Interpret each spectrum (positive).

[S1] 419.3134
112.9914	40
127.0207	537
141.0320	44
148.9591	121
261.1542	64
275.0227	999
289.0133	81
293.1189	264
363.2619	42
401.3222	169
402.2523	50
Ion formula C26H43O4+; adduct and structure open. This scan alone may not settle the call. Some main peaks are unassigned, so the spectrum may be mixed. It comes off at 75.8 min.

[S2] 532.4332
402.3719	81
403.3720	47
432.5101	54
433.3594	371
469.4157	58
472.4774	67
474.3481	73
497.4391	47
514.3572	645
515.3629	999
Best ion formula, uncertain: C33H58NO4+. This scan alone may not settle the call. Some main peaks are unassigned, so the spectrum may be mixed. It comes off at 75.8 min.

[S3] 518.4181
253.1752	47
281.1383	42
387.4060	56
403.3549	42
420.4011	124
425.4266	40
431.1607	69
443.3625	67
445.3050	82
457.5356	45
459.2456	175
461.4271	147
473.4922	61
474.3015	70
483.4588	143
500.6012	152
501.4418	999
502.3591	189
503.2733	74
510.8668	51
Best ion formula, uncertain: C32H56NO4+. This scan alone may not settle the call. Some main peaks are unassigned, so the spectrum may be mixed. It comes off at 75.9 min.

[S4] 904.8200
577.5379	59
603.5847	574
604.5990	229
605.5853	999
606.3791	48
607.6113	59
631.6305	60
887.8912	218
Ion formula C57H108NO6+; adduct and structure open. Class: Glycerolipids. What was isolated is the M+2 isotope of that ion. It comes off at 75.9 min.

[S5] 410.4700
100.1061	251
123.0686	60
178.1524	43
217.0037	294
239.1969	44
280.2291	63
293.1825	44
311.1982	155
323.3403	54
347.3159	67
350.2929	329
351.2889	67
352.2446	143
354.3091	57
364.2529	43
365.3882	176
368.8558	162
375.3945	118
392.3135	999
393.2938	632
Best ion formula, uncertain: C28H60N+. Some main peaks are unassigned, so the spectrum may be mixed. It comes off at 76.0 min.

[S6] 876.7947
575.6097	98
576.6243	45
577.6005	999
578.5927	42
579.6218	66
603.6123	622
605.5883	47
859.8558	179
Ion formula C55H106NO6+; adduct and structure open. This scan alone may not settle the call. It comes off at 76.0 min.

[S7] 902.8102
601.6046	155
602.6031	47
603.6294	999
604.6034	43	C40H78NO2+
605.6208	103	C41H81O2+
885.8973	233
Ion formula C57H108NO6+; adduct and structure open. Class: Glycerolipids. This scan alone may not settle the call. It comes off at 76.1 min.

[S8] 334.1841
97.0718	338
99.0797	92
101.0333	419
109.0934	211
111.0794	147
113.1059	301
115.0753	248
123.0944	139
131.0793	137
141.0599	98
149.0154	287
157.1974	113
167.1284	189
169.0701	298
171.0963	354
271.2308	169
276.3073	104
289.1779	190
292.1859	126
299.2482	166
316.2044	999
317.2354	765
Small ions: 167.1284 C8H15N4+, 115.0753 C6H11O2+. It comes off at 76.1 min.

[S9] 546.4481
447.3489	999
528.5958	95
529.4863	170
Best ion formula, uncertain: C34H60NO4+. It comes off at 76.2 min.

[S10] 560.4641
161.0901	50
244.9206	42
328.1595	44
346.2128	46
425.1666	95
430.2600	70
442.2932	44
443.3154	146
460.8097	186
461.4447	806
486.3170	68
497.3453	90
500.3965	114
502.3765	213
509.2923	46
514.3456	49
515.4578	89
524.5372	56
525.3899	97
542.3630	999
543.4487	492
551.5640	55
Ion formula C35H62NO4+; adduct and structure open. This scan alone may not settle the call. It comes off at 76.2 min.

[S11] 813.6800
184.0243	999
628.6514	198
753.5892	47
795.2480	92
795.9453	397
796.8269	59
A weak lead: SM 42:2;O2, C47H93N2O6P, [M+H]+. This scan alone may not settle the call. It comes off at 76.2 min.

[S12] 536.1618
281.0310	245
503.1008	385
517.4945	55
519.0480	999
Likely siloxane background ion. This scan alone may not settle the call. It comes off at 76.4 min.

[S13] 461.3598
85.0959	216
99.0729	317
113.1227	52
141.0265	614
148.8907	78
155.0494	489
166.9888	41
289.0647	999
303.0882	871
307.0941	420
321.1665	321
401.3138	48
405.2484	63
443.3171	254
Ion formula C29H49O4+; adduct and structure open. This scan alone may not settle the call. Some main peaks are unassigned, so the spectrum may be mixed. It comes off at 76.4 min.

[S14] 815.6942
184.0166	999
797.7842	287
Best ion formula, uncertain: C47H96N2O6P+. This scan alone may not settle the call. It comes off at 76.5 min.

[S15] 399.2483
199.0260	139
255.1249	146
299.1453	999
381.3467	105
Ion formula C18H40O7P+; adduct and structure open. This scan alone may not settle the call. Some main peaks are unassigned, so the spectrum may be mixed. It comes off at 76.6 min.

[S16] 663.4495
439.2012	135	C26H32O4P+
495.2637	999	C30H40O4P+
551.3259	616	C34H48O4P+
607.3885	151	C38H56O4P+ (C4H8 lost)
[M+H]+ of C42H63O4P, probably Tris(2,4-di-tert-butylphenyl)phosphate, CC(C)(C)c1ccc(OP(=O)(Oc2ccc(C(C)(C)C)cc2C(C)(C)C)Oc2ccc(C(C)(C)C)cc2C(C)(C)C)c(C(C)(C)C)c1. Class: Organic phosphoric acids and derivatives. It comes off at 76.7 min.
Structure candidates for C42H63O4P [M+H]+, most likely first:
  Tris(2,4-di-tert-butylphenyl)phosphate, CC(C)(C)c1ccc(OP(=O)(Oc2ccc(C(C)(C)C)cc2C(C)(C)C)Oc2ccc(C(C)(C)C)cc2C(C)(C)C)c(C(C)(C)C)c1: 0.80
  tris(3,5-ditert-butylphenyl) phosphate, CC(C)(C)c1cc(OP(=O)(Oc2cc(C(C)(C)C)cc(C(C)(C)C)c2)Oc2cc(C(C)(C)C)cc(C(C)(C)C)c2)cc(C(C)(C)C)c1: 0.04
  none of these: 0.16

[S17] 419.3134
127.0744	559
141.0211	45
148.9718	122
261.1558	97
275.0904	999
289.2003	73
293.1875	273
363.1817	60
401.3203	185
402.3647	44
Best ion formula, uncertain: C26H43O4+. Some main peaks are unassigned, so the spectrum may be mixed. It comes off at 76.8 min.

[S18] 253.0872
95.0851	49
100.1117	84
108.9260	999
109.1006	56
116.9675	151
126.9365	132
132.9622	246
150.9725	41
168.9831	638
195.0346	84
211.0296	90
Small ions: 109.1006 C8H13+. It comes off at 76.8 min.

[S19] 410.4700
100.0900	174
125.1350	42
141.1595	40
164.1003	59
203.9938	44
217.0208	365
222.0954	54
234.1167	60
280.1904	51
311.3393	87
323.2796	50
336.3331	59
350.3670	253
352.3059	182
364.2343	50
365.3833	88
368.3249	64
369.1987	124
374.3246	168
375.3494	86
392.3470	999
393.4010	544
Best ion formula, uncertain: C28H60N+. Some main peaks are unassigned, so the spectrum may be mixed. It comes off at 76.9 min.

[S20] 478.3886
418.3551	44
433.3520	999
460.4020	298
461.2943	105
Ranked ion formulas (unconfirmed): C29H52NO4+, score 0.12. It comes off at 77.0 min.

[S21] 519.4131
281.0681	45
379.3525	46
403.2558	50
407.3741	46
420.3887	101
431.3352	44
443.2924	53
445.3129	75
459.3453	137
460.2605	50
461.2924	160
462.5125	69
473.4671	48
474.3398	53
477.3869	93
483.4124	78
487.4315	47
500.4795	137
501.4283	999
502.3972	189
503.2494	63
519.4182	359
Best ion formula, uncertain: C31H55N2O4+. This scan alone may not settle the call. Some main peaks are unassigned, so the spectrum may be mixed. It comes off at 77.1 min.

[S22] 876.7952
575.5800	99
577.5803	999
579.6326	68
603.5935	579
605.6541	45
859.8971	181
Ion formula C55H106NO6+; adduct and structure open. This scan alone may not settle the call. It comes off at 77.1 min.

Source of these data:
Species: Mus musculus
Acquired on: LTQ Orbitrap Velos
Material: lung
Time: 1 days
Treatment: mock infection (PBS)
Method: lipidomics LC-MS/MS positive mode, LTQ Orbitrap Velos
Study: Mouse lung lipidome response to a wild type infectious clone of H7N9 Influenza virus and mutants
